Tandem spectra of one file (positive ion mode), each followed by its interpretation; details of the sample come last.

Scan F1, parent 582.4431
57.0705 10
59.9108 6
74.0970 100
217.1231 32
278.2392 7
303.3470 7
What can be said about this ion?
Small ions: 74.0970 C4H12N+, 57.0705 C4H9+. Candidate ion formulas, none certain: C37H61NO2P+ (score 0.10, explains 71%). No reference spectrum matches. Elutes at 12.4 min.

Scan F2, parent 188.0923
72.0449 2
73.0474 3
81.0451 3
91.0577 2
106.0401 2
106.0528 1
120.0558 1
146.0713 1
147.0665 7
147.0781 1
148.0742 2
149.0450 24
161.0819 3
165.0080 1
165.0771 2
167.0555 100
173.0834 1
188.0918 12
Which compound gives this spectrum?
Reads as siloxane background ion. Elutes at 11.6 min.

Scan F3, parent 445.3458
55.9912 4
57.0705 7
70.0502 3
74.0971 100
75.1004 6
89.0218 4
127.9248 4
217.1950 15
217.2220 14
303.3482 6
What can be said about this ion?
Small ions: 74.0971 C4H12N+. Candidate ion formulas, none certain: C24H49N2O3S+ (score 0.18, explains 42%). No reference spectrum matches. Elutes at 12.4 min.

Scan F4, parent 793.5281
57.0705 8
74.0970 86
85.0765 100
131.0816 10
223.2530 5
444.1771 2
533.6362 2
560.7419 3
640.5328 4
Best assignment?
Small ions: 131.0816 C5H11N2O2+, 85.0765 C4H9N2+, 74.0970 C4H12N+. No formula scored well. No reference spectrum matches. Elutes at 11.9 min.

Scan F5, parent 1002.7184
74.0971 7
81.0704 7 C6H9+
95.0858 4
107.0858 4 C8H11+
109.1011 5 C8H13+
119.0857 4 C9H11+
123.1170 9 C9H15+
131.0854 8 C10H11+
133.1015 8 C10H13+
135.1171 7 C10H15+
147.1171 8 C11H15+
159.1164 4 C12H15+
161.1325 7 C12H17+
173.1326 100 C13H17+
175.1482 47 C13H19+
185.1327 11 C14H17+
187.1482 22 C14H19+
217.9571 7
255.2111 8 C19H27+
257.2262 56 C19H29+
683.4664 6
685.4820 5
Identity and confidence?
Ion formula probably C65H96NO7+. Elutes at 11.7 min.

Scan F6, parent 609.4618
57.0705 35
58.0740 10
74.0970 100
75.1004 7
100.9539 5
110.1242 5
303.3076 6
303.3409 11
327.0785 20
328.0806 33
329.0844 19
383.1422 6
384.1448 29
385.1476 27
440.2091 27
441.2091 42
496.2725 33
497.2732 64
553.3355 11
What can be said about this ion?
Small ions: 74.0970 C4H12N+, 57.0705 C4H9+. No formula scored well. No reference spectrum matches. Elutes at 11.8 min.

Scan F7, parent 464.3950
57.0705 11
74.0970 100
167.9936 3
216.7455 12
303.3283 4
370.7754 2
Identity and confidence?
Small ions: 74.0970 C4H12N+, 57.0705 C4H9+. Candidate ion formulas, none certain: C25H54NO6+ (score 0.79, explains 69%). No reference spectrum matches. Elutes at 11.6 min.

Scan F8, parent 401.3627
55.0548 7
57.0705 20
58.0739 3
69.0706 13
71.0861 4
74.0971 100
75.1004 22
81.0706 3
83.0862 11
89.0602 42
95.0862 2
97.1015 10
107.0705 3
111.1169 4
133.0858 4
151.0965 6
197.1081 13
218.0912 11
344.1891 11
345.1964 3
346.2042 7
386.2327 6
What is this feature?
The ion is C24H49O4+. Some main peaks are unassigned, so the spectrum may be mixed. Elutes at 11.4 min.

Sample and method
Acquired on: Q Exactive HF
Preparation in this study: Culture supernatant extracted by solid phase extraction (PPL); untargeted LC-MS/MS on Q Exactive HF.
This injection: extract: solid phase extraction (PPL); material: culture supernatant
Project: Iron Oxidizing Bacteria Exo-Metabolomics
